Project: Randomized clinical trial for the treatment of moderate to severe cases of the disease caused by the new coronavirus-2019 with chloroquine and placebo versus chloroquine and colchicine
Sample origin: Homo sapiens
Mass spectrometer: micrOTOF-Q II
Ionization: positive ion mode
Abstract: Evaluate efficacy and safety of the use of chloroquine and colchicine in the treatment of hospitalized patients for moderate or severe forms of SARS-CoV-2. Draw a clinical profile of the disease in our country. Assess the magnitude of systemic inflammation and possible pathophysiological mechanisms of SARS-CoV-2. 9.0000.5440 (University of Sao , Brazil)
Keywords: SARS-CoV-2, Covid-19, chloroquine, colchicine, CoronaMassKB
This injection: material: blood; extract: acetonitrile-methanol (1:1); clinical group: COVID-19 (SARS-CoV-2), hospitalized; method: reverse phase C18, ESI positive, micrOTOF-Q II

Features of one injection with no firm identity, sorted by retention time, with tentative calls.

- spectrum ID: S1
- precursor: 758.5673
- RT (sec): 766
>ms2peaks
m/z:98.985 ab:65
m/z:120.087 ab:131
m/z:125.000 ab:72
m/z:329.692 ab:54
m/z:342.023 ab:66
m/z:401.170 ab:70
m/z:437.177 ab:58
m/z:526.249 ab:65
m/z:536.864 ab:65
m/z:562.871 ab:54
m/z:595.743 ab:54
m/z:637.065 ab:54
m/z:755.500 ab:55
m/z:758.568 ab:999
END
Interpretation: Tentative composition C42H81NO8P+.

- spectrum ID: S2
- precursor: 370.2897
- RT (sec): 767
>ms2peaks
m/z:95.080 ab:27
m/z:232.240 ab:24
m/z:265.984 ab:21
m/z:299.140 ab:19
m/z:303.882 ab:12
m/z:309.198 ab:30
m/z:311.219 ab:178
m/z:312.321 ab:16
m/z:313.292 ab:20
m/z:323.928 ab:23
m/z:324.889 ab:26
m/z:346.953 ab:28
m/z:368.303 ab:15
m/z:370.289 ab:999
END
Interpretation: Mass differences fit C3H9N to 311.219.

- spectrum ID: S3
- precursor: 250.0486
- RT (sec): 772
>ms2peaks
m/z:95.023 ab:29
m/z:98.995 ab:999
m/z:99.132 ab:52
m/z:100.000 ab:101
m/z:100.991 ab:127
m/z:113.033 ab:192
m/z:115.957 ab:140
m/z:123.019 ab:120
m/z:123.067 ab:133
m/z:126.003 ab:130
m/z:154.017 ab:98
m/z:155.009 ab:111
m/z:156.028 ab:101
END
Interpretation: By mass alone: 113.033 C4H5N2O2+. Tentative formulas, best first: C7H12N3O5S+ (score 0.22, explains 82%).
